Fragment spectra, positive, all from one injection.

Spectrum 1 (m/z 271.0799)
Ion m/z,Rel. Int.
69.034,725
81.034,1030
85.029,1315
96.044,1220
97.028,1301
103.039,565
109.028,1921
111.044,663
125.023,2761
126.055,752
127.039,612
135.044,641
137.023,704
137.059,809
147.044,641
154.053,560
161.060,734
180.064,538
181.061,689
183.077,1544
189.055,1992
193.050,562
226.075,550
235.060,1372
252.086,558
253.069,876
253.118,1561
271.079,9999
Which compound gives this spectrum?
Mass differences fit H2O to 253.069, 2 H2O to 235.060, C6H10O4 to 125.023, C6H10O5 to 109.028. Tentative formulas, best first: C12H15O7+ 0.65. The first would be C12H14O7 as [M+H]+. If C12H15O7+: fragments: 235.060 C12H11O5+, 193.050 C10H9O4+, 189.055 C11H9O3+, 161.060 C10H9O2+, 147.044 C9H7O2+, 137.059 C8H9O2+, 137.023 C7H5O3+, 135.044 C8H7O2+, 127.039 C6H7O3+, 125.023 C6H5O3+, 111.044 C6H7O2+, 109.028 C6H5O2+, 103.039 C4H7O3+, 97.028 C5H5O2+, 85.029 C4H5O2+, 81.034 C5H5O+, 69.034 C4H5O+. Observed at 0.4 min.

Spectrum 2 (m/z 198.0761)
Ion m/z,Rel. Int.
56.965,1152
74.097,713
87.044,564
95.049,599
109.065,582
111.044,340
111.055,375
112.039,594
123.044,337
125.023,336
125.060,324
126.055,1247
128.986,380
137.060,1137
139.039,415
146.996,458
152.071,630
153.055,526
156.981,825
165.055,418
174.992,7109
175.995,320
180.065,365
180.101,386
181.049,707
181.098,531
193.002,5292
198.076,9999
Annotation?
Likely calcium adduct ion: CaC3H16N3O4+. Estimated probability 0.56. Observed at 0.4 min.

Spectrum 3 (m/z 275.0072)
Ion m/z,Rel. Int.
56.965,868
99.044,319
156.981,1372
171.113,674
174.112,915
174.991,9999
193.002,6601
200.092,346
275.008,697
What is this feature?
Likely metal adduct ion. Estimated probability 0.89. Observed at 0.4 min.

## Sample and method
Species: Homo sapiens
MS platform: Q Exactive
Study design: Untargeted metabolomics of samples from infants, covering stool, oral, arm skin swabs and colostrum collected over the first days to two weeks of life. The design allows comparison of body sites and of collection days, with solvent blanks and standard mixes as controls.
This injection: extract: ethanol-water (9:1); material: arm skin swab; time: day 3; method: C18 reverse phase, positive ESI, Q Exactive
Accession: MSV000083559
